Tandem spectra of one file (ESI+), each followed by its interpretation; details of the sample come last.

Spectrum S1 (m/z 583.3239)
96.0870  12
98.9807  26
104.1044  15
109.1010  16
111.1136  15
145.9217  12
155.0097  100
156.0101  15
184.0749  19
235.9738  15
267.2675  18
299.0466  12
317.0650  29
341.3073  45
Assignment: Ion formula probably C27H52O11P+. Another ion of the same compound would help confirm this. Elutes at 7.0 min.

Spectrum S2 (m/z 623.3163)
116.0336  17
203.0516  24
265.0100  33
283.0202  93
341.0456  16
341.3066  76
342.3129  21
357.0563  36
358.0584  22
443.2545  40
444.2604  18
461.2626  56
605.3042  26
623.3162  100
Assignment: A weak lead: LPI 18:0, C27H53O12P, [M+Na]+. This scan alone may not settle the call. Elutes at 7.0 min.
Peaks: 623.3162 C27H53NaO12P+ (precursor); 605.3042 C27H51NaO11P+ (H2O lost); 461.2626 C21H43NaO7P+ (C6H10O5 lost); 443.2545 C21H41NaO6P+ (C6H12O6 lost); 341.3066 C21H41O3+; 203.0516 C6H12NaO6+

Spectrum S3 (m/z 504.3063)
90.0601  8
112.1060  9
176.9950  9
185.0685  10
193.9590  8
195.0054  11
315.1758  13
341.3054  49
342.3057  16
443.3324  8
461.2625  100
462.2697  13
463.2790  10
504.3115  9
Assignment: Probably LPE 18:0, C23H48NO7P, as [M+Na]+. Elutes at 7.3 min.
Peaks: 461.2625 C21H43NaO7P+ (C2H5N lost); 341.3054 C21H41O3+ (C2H7NNaO4P lost)

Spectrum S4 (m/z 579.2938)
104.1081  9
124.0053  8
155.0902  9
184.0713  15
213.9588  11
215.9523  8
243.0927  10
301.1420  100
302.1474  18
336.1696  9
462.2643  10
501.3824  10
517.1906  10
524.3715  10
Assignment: Ion formula probably C32H44NaO8+. The call may need more than this one scan. Elutes at 7.3 min.

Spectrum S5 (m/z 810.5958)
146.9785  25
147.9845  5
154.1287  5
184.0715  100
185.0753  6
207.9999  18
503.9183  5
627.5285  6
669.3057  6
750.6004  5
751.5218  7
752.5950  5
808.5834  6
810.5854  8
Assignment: Probably PC 38:4, C46H84NO8P, as [M+H]+. Elutes at 7.5 min.
Peaks: 751.5218 C43H76O8P+ (C3H9N lost); 207.9999 C5H7NO6P+

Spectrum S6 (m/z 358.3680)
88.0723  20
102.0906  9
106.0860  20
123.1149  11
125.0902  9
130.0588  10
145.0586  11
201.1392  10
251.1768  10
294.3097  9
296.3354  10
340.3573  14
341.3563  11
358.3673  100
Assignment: Ion formula C22H48NO2+; adduct and structure open. Elutes at 7.5 min.

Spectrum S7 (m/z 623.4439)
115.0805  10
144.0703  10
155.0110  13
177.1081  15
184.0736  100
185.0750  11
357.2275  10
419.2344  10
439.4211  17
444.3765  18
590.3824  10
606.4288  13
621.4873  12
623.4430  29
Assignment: Ion formula probably C31H64N2O8P+. This scan alone may not settle the call. Elutes at 8.4 min.
Peaks: 623.4430 C31H64N2O8P+ (precursor); 439.4211 C27H55N2O2+ (C4H9O6P lost)

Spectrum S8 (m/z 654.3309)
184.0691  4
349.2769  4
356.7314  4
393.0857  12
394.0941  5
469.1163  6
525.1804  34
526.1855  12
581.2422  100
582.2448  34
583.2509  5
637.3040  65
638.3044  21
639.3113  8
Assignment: Ion formula probably C33H54NO8P2+. The call may need more than this one scan. Elutes at 8.6 min.
Candidates for C33H50O8P2 [M+NH4]+, with the chance of each: CC(C)(C)c1ccc(OP2(=O)OCC3(CO2)COP(=O)(Oc2ccc(C(C)(C)C)cc2C(C)(C)C)OC3)c(C(C)(C)C)c1 0.30; not listed 0.70
Peaks: 637.3040 C33H51O8P2+ (NH3 lost); 581.2422 C29H43O8P2+ (C4H11N lost); 525.1804 C25H35O8P2+ (C8H19N lost); 469.1163 C21H27O8P2+ (C12H27N lost); 394.0941 C18H22NO5P2+; 393.0857 C15H23O8P2+

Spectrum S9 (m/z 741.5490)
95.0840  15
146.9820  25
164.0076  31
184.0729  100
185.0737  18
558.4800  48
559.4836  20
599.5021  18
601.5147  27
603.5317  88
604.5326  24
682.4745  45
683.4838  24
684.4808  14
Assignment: Losses from the precursor: C3H9N to 682.4745. No confident formula. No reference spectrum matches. Elutes at 8.9 min.

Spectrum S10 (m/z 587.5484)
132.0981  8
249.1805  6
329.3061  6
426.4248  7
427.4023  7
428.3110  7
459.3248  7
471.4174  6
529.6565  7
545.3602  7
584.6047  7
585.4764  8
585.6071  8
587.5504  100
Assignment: Ion formula C36H72N2NaO2+; adduct and structure open. Another ion of the same compound would help confirm this. Elutes at 10.1 min.

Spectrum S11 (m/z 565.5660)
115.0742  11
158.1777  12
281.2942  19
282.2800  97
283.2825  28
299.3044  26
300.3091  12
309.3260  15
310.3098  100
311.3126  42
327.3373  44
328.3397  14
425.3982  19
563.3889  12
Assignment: Ion formula probably C36H73N2O2+. Elutes at 10.2 min.
Candidates for C36H72N2O2 [M+H]+, with the chance of each: N-[2-(hexadecanoylamino)ethyl]octadecanamide, CCCCCCCCCCCCCCCCCC(=O)NCCNC(=O)CCCCCCCCCCCCCCC 0.29; N-[4-(hexadecanoylamino)butyl]hexadecanamide, CCCCCCCCCCCCCCCC(=O)NCCCCNC(=O)CCCCCCCCCCCCCCC 0.10; not listed 0.61
Peaks: 327.3373 C20H43N2O+; 310.3098 C20H40NO+; 309.3260 C20H41N2+; 299.3044 C18H39N2O+; 282.2800 C18H36NO+; 281.2942 C18H37N2+; 115.0742 C6H11O2+

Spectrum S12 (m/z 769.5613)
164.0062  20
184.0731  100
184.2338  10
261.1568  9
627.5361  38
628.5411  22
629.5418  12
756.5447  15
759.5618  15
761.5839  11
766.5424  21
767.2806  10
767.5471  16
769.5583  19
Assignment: Ion formula probably C43H79NO8P+. The selected precursor is its M+1 isotope peak. Elutes at 10.2 min.

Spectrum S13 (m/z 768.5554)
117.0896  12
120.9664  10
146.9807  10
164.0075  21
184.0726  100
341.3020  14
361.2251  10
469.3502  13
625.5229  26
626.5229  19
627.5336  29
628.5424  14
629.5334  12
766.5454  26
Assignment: Ion formula probably C43H79NO8P+. Class: Glycerophospholipids. Elutes at 10.2 min.
Peaks: 628.5424 C37H75NO4P+ (C6H4O4 lost); 627.5336 C41H71O4+ (C2H8NO4P lost); 626.5229 C37H73NO4P+ (C6H6O4 lost); 341.3020 C21H41O3+; 117.0896 C6H13O2+

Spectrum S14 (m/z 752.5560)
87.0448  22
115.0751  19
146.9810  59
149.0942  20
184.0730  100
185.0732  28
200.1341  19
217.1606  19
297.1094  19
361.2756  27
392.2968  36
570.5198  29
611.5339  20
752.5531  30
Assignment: Ion formula probably C43H79NO7P+. Class: Glycerophospholipids. Elutes at 10.3 min.
Peaks: 752.5531 C43H79NO7P+ (precursor); 611.5339 C41H71O3+ (C2H8NO4P lost); 149.0942 C10H13O+; 115.0751 C6H11O2+; 87.0448 C4H7O2+

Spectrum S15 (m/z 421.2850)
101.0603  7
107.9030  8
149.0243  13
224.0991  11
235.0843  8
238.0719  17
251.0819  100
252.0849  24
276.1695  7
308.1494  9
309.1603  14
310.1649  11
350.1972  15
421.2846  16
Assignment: Ion formula probably C27H37N2O2+. Class: Anthracenes. Elutes at 10.3 min.
Candidates for C27H36N2O2 [M+H]+, with the chance of each: 1-(2-ethylhexylamino)-4-(pentylamino)anthracene-9,10-dione, CCCCCNc1ccc(NCC(CC)CCCC)c2c1C(=O)c1ccccc1C2=O 0.38; CCCCC(CC)CNc1ccc(NCCC(C)C)c2c1C(=O)c1ccccc1C2=O 0.10; not listed 0.52
Peaks: 421.2846 C27H37N2O2+ (precursor); 309.1603 C19H21N2O2+ (C8H16 lost); 251.0819 C15H11N2O2+ (C12H26 lost); 235.0843 C15H11N2O+ (C12H26O lost); 101.0603 C5H9O2+

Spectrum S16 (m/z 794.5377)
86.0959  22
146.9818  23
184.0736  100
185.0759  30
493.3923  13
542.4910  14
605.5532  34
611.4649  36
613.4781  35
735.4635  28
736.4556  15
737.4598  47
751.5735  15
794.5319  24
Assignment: Losses from the precursor: C3H9N to 735.4635. Small ions: 86.0959 C5H12N+. No confident formula. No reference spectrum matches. Elutes at 10.3 min.

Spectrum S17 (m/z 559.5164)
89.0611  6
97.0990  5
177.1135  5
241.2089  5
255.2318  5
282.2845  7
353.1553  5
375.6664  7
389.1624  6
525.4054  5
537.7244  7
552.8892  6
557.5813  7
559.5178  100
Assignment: Ion formula C34H68N2NaO2+; adduct and structure open. Another ion of the same compound would help confirm this. Elutes at 10.3 min.

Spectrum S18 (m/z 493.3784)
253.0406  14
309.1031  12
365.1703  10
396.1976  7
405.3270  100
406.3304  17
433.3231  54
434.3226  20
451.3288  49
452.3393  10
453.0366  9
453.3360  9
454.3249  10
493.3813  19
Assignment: Losses from the precursor: C3H6 to 451.3288. Candidate ion formulas, none certain: C32H49N2O2+ (score 0.20, explains 49%). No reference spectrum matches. Elutes at 10.3 min.

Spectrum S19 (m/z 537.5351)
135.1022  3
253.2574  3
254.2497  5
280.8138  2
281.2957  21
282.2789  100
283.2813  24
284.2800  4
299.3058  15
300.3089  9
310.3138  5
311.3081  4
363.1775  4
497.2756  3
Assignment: [M+H]+ of C34H68N2O2; a weak lead is N-[2-(hexadecanoylamino)ethyl]hexadecanamide, CCCCCCCCCCCCCCCC(=O)NCCNC(=O)CCCCCCCCCCCCCCC or something close to it. This scan alone may not settle the call. Elutes at 10.4 min.
Candidates for C34H68N2O2 [M+H]+, with the chance of each: N-[2-(hexadecanoylamino)ethyl]hexadecanamide, CCCCCCCCCCCCCCCC(=O)NCCNC(=O)CCCCCCCCCCCCCCC 0.32; not listed 0.68
Peaks: 299.3058 C18H39N2O+; 282.2789 C18H36NO+; 281.2957 C18H37N2+

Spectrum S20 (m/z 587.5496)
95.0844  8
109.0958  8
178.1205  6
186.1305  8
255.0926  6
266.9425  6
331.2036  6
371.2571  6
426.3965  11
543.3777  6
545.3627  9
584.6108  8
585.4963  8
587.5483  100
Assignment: Ion formula probably C36H72N2NaO2+. Another ion of the same compound would help confirm this. Elutes at 10.7 min.

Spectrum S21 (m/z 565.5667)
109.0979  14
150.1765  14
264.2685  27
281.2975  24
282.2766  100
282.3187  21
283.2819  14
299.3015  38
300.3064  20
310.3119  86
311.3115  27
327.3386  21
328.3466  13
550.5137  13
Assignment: Ion formula probably C36H73N2O2+. Elutes at 10.7 min.
Candidates for C36H72N2O2 [M+H]+, with the chance of each: N-[2-(hexadecanoylamino)ethyl]octadecanamide, CCCCCCCCCCCCCCCCCC(=O)NCCNC(=O)CCCCCCCCCCCCCCC 0.29; N-[4-(hexadecanoylamino)butyl]hexadecanamide, CCCCCCCCCCCCCCCC(=O)NCCCCNC(=O)CCCCCCCCCCCCCCC 0.06; not listed 0.65
Peaks: 327.3386 C20H43N2O+; 310.3119 C20H40NO+; 282.2766 C18H36NO+; 264.2685 C18H34N+

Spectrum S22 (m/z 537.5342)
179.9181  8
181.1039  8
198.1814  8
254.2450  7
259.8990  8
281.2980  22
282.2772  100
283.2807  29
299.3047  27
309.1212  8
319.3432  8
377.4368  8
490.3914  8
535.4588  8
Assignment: Ion formula probably C34H69N2O2+. Elutes at 10.9 min.
Candidates for C34H68N2O2 [M+H]+, with the chance of each: N-[2-(hexadecanoylamino)ethyl]hexadecanamide, CCCCCCCCCCCCCCCC(=O)NCCNC(=O)CCCCCCCCCCCCCCC 0.20; 2-hexyl-N-[2-(2-hexyldecanoylamino)ethyl]decanamide, CCCCCCCCC(CCCCCC)C(=O)NCCNC(=O)C(CCCCCC)CCCCCCCC 0.03; not listed 0.77
Peaks: 299.3047 C18H39N2O+; 282.2772 C18H36NO+; 254.2450 C16H32NO+

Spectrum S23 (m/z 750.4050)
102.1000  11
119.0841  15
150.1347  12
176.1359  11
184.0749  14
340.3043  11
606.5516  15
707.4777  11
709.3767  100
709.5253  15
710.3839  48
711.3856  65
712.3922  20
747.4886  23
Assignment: No confident formula. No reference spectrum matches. Elutes at 11.0 min.

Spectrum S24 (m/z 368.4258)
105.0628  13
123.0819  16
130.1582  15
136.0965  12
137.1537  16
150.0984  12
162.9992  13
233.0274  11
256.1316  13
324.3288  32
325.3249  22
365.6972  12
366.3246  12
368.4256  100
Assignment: Small ions: 136.0965 C5H14NO3+, 130.1582 C8H20N+. No confident formula. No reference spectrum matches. Elutes at 11.0 min.

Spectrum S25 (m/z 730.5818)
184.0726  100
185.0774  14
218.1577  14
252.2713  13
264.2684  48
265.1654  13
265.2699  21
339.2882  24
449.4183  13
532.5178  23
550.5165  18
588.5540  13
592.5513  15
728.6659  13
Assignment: Losses from the precursor: C6H12O6 to 550.5165. No confident formula. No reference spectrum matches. Elutes at 11.1 min.

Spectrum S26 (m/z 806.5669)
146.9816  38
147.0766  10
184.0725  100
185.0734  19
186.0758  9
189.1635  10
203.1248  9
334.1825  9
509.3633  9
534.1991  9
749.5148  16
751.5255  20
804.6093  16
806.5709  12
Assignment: Probably PC 38:6, C46H80NO8P, as [M+H]+. Elutes at 11.1 min.
Peaks: 806.5709 C46H81NO8P+ (precursor); 751.5255 C43H76O8P+ (C3H5N lost); 749.5148 C43H74O8P+ (C3H7N lost); 509.3633 C33H49O4+; 189.1635 C14H21+

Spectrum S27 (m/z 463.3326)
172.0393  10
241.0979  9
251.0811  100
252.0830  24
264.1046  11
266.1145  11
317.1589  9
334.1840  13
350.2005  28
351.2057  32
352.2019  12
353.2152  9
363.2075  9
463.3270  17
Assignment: Ion formula probably C30H43N2O2+. Elutes at 11.1 min.
Candidates for C30H42N2O2 [M+H]+, with the chance of each: 1,4-bis(2-ethylhexylamino)anthracene-9,10-dione, CCCCC(CC)CNc1ccc(NCC(CC)CCCC)c2c1C(=O)c1ccccc1C2=O 0.20; 1,4-bis(octylamino)anthracene-9,10-dione, CCCCCCCCNc1ccc(NCCCCCCCC)c2c1C(=O)c1ccccc1C2=O 0.10; 1-(2-ethylhexylamino)-4-(octylamino)anthracene-9,10-dione, CCCCCCCCNc1ccc(NCC(CC)CCCC)c2c1C(=O)c1ccccc1C2=O 0.05; 1,5-bis(octylamino)anthracene-9,10-dione, CCCCCCCCNc1cccc2c1C(=O)c1cccc(NCCCCCCCC)c1C2=O 0.05; 7-(dioctylamino)-3-pyridin-4-ylchromen-2-one, CCCCCCCCN(CCCCCCCC)c1ccc2cc(-c3ccncc3)c(=O)oc2c1 0.04; not listed 0.56
Peaks: 463.3270 C30H43N2O2+ (precursor); 363.2075 C23H27N2O2+ (C7H16 lost); 351.2057 C22H27N2O2+ (C8H16 lost); 266.1145 C17H16NO2+ (C13H27N lost); 251.0811 C15H11N2O2+; 241.0979 C14H13N2O2+; 172.0393 C10H6NO2+

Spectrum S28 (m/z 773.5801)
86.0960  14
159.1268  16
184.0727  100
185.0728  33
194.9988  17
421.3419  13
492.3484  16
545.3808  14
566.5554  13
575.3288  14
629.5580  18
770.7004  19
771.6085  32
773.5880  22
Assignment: Likely formula C42H78NO8P ([M+NH4]+, ion C42H82N2O8P+). Elutes at 11.4 min.
Peaks: 86.0960 C5H12N+

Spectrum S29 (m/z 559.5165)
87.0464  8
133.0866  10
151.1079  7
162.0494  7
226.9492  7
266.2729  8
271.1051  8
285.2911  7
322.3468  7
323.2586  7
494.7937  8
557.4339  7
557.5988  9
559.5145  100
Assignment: Ion formula probably C34H68N2NaO2+. Another ion of the same compound would help confirm this. Elutes at 11.6 min.

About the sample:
Organism listed for the study: Homo sapiens
Instrument: maXis
Study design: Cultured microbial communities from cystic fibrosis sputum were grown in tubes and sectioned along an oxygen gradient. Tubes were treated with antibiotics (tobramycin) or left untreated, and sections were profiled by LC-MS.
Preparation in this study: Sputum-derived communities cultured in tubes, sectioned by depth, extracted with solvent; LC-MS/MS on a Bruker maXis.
Treatment: tobramycin
Material: sputum culture section
Project: 3D WinCF Tubes
